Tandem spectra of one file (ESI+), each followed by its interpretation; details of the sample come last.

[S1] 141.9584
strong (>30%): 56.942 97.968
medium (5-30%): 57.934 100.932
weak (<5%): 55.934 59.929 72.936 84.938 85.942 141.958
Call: Reads as inorganic or metal-containing ion. tR 19.0 min.

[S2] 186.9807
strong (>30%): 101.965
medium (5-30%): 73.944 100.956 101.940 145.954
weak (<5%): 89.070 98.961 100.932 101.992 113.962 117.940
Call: Reads as inorganic or metal-containing ion. tR 18.9 min.

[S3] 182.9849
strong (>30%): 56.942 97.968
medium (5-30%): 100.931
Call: Probably not a sample metabolite as such: iron adduct ion, FeC5H7N2O2+. tR 18.9 min.

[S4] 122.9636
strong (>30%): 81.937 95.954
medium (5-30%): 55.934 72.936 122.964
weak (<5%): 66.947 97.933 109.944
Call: Reads as inorganic or metal-containing ion. tR 18.9 min.

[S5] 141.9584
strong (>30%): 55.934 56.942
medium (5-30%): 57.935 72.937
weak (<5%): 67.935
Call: Reads as inorganic or metal-containing ion. tR 18.9 min.

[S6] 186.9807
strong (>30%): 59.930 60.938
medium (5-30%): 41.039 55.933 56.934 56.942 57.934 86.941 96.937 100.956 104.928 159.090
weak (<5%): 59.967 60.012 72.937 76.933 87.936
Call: Reads as inorganic or metal-containing ion. tR 18.9 min.

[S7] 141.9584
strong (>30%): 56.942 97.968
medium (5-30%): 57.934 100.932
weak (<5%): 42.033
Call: Reads as inorganic or metal-containing ion. tR 18.9 min.

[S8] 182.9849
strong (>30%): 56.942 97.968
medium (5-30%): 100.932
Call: Probably not a sample metabolite as such: iron adduct ion, FeC5H7N2O2+. tR 19.0 min.

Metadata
Organism or sample type: Aspergillus section Flavi
Mass spectrometer: Agilent Quadrupole Time-of-Flight LC/MS
Medium: Czapek yeast agar (CYA)
Extract: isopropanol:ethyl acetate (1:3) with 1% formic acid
Time: 7 days
Material: agar culture plugs
Data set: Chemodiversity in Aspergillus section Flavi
